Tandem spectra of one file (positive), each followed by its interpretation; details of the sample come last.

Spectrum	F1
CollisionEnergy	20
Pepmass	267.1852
[107.068, 36]
[118.067, 55]
[139.055, 89] [C11H7+ (loss of C7H16N2)]
[140.051, 84]
[166.055, 194]
[166.065, 999] [C12H8N+ (loss of C6H15N)]
[167.065, 294]
[167.076, 256]
[168.079, 105]
[169.088, 142] [C12H11N+•]
[181.085, 36]
[182.069, 44]
[182.086, 224]
[183.064, 39]
[183.092, 811] [C12H11N2+ (loss of C6H12)]
[184.100, 394] [C12H12N2+•]
[185.089, 78]
[185.108, 71] [C12H13N2+ (loss of C6H10)]
[203.024, 38]
[210.121, 37]
[211.125, 400]
[212.129, 67]
END
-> C18H23N2+; most likely C18H22N2 as [M+H]+. No structure assigned. This scan alone may not settle the call. (p = 0.88). Elutes at 0.8 min.

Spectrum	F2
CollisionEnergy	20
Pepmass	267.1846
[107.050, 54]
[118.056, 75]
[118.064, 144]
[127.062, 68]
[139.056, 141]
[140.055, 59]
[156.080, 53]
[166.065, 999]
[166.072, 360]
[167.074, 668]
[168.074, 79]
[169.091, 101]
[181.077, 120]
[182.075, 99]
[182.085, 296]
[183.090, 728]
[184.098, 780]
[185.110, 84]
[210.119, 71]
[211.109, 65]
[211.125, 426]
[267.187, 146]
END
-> The ion is C18H23N2+. This scan alone may not settle the call. Elutes at 0.9 min.

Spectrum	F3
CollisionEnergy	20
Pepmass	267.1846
[115.052, 40]
[117.055, 99]
[118.066, 50] [C8H8N+ (loss of C10H15N)]
[139.054, 79] [C11H7+ (loss of C7H16N2)]
[139.062, 39]
[140.043, 116]
[143.077, 30]
[156.077, 50]
[166.065, 999] [C12H8N+ (loss of C6H15N)]
[167.073, 396] [C12H9N+•]
[168.076, 54]
[168.086, 44]
[181.080, 74]
[182.085, 278]
[183.092, 594] [C12H11N2+ (loss of C6H12)]
[184.097, 524]
[185.108, 31]
[195.099, 45]
[210.119, 86]
[211.123, 254] [C14H15N2+ (loss of C4H8)]
[212.121, 48]
[267.187, 96] [precursor]
END
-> C18H23N2+; most likely C18H22N2 as [M+H]+. No structure assigned. This scan alone may not settle the call. (p = 0.74). Elutes at 0.9 min.

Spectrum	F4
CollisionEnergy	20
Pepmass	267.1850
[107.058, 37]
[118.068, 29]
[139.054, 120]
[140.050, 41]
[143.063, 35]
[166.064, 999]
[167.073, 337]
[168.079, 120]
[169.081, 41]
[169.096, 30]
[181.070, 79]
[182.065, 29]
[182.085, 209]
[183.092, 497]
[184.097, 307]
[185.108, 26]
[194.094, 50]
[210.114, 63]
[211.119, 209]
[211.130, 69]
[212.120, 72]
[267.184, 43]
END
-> The ion is C18H23N2+. This scan alone may not settle the call. Elutes at 0.9 min.

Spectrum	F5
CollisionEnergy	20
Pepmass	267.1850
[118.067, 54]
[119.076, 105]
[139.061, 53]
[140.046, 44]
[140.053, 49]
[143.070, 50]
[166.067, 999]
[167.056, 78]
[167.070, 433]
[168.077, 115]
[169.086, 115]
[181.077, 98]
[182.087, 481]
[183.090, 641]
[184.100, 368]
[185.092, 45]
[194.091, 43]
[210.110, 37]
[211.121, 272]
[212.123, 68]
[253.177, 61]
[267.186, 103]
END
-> The ion is C18H23N2+. This scan alone may not settle the call. Elutes at 0.9 min.

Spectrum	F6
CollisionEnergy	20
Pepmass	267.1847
[118.065, 65] [C8H8N+ (loss of C10H15N)]
[139.059, 31]
[140.050, 70] [C10H6N+ (loss of C8H17N)]
[166.066, 999] [C12H8N+ (loss of C6H15N)]
[167.047, 37]
[167.070, 270]
[167.084, 63]
[168.079, 118]
[169.086, 144]
[181.084, 87]
[182.075, 66]
[182.084, 162] [C12H10N2+•]
[183.091, 559] [C12H11N2+ (loss of C6H12)]
[184.090, 389]
[184.100, 233] [C12H12N2+•]
[185.093, 38]
[185.104, 44]
[194.097, 41] [C14H12N+ (loss of C4H11N)]
[211.124, 414] [C14H15N2+ (loss of C4H8)]
[212.132, 55]
[253.173, 77]
[267.188, 52] [precursor]
END
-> C18H23N2+; most likely C18H22N2 as [M+H]+. No structure assigned. (p = 0.71). Elutes at 0.9 min.

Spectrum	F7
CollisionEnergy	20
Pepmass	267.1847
[118.066, 65] [C8H8N+ (loss of C10H15N)]
[119.074, 53]
[119.130, 134]
[128.042, 293]
[129.070, 68] [C10H9+ (loss of C8H14N2)]
[139.057, 60]
[156.083, 83]
[166.051, 200]
[166.066, 999] [C12H8N+ (loss of C6H15N)]
[167.069, 270]
[167.077, 192]
[167.088, 47]
[169.086, 260]
[181.074, 98]
[182.084, 416] [C12H10N2+•]
[183.093, 970] [C12H11N2+ (loss of C6H12)]
[184.097, 449]
[184.111, 67]
[185.105, 54]
[210.113, 153]
[210.125, 55]
[211.124, 298] [C14H15N2+ (loss of C4H8)]
END
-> C18H23N2+; most likely C18H22N2 as [M+H]+. No structure assigned. (p = 0.77). Elutes at 0.9 min.

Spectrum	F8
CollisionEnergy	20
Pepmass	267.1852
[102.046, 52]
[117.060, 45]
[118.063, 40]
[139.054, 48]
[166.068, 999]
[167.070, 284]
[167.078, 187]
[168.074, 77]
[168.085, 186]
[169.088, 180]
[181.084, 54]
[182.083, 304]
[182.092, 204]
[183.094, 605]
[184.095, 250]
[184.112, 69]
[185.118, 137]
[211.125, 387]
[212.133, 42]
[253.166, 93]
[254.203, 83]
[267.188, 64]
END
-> The ion is C18H23N2+. This scan alone may not settle the call. Some main peaks are unassigned, so the spectrum may be mixed. Elutes at 0.9 min.

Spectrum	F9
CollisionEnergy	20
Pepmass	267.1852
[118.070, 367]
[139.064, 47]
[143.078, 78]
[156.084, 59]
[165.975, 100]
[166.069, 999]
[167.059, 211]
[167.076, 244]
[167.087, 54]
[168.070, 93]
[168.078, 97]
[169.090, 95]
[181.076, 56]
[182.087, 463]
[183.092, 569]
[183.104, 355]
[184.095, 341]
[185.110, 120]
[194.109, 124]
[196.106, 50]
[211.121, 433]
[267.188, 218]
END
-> The ion is C18H23N2+. This scan alone may not settle the call. Some main peaks are unassigned, so the spectrum may be mixed. Elutes at 0.9 min.

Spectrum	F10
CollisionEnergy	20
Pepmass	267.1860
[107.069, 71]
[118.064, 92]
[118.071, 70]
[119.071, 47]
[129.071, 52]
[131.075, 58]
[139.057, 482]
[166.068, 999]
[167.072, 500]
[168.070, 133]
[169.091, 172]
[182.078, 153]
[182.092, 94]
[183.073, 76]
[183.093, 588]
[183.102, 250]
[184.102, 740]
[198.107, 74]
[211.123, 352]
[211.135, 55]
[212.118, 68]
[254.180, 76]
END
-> The ion is C18H23N2+. This scan alone may not settle the call. Some main peaks are unassigned, so the spectrum may be mixed. Elutes at 0.9 min.

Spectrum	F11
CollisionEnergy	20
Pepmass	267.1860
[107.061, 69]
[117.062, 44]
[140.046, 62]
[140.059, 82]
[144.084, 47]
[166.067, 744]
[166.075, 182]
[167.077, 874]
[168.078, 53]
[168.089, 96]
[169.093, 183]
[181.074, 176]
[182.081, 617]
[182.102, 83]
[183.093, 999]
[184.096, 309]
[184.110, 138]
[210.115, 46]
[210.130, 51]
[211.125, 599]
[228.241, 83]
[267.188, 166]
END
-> The ion is C18H23N2+. This scan alone may not settle the call. Some main peaks are unassigned, so the spectrum may be mixed. Elutes at 0.9 min.

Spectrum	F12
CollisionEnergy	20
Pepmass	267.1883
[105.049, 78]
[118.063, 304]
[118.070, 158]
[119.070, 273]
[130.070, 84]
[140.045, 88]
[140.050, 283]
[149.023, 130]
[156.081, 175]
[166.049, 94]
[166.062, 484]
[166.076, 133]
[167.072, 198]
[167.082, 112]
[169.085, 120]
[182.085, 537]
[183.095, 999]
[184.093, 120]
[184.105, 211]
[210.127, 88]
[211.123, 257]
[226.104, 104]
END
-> Unassigned. Elutes at 0.9 min.

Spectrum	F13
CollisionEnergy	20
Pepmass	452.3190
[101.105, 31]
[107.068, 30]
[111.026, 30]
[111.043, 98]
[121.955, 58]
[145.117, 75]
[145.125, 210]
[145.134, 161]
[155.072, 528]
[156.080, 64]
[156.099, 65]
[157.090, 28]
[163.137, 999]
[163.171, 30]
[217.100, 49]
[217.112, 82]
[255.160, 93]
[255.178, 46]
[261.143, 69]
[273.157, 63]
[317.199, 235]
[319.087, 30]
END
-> The ion is C22H46NO8+. This scan alone may not settle the call. Elutes at 0.9 min.

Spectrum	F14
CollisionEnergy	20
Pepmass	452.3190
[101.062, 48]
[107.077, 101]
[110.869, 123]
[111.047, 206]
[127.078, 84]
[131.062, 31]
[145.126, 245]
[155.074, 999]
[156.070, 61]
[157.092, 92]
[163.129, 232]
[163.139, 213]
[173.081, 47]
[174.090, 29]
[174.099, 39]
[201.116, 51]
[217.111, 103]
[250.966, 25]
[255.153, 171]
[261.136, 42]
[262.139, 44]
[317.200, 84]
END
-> The ion is C22H46NO8+. This scan alone may not settle the call. Some main peaks are unassigned, so the spectrum may be mixed. Elutes at 0.9 min.

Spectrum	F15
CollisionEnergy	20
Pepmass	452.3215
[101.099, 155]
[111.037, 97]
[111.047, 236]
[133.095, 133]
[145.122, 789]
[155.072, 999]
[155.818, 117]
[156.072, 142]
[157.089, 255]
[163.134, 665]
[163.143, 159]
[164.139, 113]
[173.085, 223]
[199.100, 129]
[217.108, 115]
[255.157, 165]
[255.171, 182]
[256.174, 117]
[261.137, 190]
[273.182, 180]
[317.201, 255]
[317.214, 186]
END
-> Best ion formula, uncertain: C22H46NO8+. Elutes at 0.9 min.

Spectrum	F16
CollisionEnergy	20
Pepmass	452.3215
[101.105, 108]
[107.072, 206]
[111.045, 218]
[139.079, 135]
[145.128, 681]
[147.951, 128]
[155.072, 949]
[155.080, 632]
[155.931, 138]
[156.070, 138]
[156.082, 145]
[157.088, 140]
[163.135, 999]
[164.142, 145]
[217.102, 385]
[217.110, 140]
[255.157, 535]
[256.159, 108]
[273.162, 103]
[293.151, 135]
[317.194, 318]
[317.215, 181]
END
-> The ion is C22H46NO8+. This scan alone may not settle the call. Elutes at 0.9 min.

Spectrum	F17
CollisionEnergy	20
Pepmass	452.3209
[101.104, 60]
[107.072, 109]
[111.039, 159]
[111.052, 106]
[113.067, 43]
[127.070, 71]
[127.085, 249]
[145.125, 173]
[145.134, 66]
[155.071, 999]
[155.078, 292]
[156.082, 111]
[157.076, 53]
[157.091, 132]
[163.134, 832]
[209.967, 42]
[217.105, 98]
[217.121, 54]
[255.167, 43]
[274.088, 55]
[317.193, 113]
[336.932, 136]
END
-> [M+NH4]+ of C22H42O8; a weak lead is Bis[2-(2-butoxyethoxy)ethyl] hexandioate, CCCCOCCOCCOC(=O)CCCCC(=O)OCCOCCOCCCC or something close to it. Elutes at 0.9 min.

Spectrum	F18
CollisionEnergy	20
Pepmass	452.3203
[101.081, 104]
[101.097, 73] [C6H13O+]
[101.106, 34]
[107.076, 94]
[111.043, 61] [C6H7O2+]
[111.049, 85]
[145.124, 419]
[155.074, 999] [C11H9N+•]
[156.065, 189] [C7H10NO3+]
[156.079, 78]
[157.090, 166]
[157.113, 37]
[163.136, 564] [C11H17N+•]
[164.141, 52]
[173.071, 33]
[173.084, 109] [C11H11NO+•]
[217.107, 89] [C10H17O5+]
[255.160, 162]
[261.134, 54]
[272.957, 57]
[273.173, 46]
[317.192, 176]
END
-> The ion is C22H46NO8+. This scan alone may not settle the call. (p = 0.97). Elutes at 1.0 min.

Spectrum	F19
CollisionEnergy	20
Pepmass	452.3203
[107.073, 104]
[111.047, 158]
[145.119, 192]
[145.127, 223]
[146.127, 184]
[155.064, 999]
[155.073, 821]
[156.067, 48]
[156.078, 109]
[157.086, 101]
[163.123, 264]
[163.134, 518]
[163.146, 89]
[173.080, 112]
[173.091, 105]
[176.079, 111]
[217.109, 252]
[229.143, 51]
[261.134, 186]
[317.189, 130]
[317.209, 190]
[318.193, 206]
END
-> The ion is C22H46NO8+. This scan alone may not settle the call. Some main peaks are unassigned, so the spectrum may be mixed. Elutes at 1.0 min.

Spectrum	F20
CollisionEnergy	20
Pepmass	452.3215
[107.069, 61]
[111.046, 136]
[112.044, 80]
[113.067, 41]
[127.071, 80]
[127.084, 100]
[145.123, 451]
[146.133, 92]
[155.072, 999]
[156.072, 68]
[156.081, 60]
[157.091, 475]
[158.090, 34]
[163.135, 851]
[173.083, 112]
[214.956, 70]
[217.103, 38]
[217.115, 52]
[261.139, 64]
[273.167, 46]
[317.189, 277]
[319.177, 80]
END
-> The ion is C22H46NO8+. This scan alone may not settle the call. Elutes at 1.0 min.

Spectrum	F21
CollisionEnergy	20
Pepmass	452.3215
[107.075, 240]
[111.045, 527] [C6H7O2+]
[113.053, 79]
[113.068, 87]
[137.068, 64]
[145.125, 287]
[145.135, 110]
[155.071, 999] [C8H11O3+]
[155.081, 480]
[156.075, 190]
[157.089, 246] [C11H11N+•]
[163.125, 138]
[163.137, 515] [C11H17N+•]
[165.143, 73]
[173.080, 164] [C8H13O4+]
[174.077, 85] [C7H12NO4+]
[200.107, 90] [C13H14NO+]
[217.095, 175]
[217.109, 379] [C13H15NO2+•]
[255.154, 307]
[317.186, 159]
[317.203, 306]
END
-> The ion is C22H46NO8+. This scan alone may not settle the call. (p = 0.97). Elutes at 1.0 min.

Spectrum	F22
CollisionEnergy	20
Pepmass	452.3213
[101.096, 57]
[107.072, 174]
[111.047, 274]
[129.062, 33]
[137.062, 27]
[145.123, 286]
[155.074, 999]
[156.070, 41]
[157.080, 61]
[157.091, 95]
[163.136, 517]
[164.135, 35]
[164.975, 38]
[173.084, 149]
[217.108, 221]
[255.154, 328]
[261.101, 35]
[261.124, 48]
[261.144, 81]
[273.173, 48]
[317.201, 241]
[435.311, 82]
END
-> The ion is C22H46NO8+. This scan alone may not settle the call. Elutes at 1.0 min.

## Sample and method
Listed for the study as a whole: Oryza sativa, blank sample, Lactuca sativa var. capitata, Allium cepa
Mass spectrometer: Waters Xevo G2 Q-Tof
Sample metadata: tissue: leaf, stem; growth med: soil (promix and vermiculite); organism: Benincasa hispida; cultivar: Hime tougan
Title: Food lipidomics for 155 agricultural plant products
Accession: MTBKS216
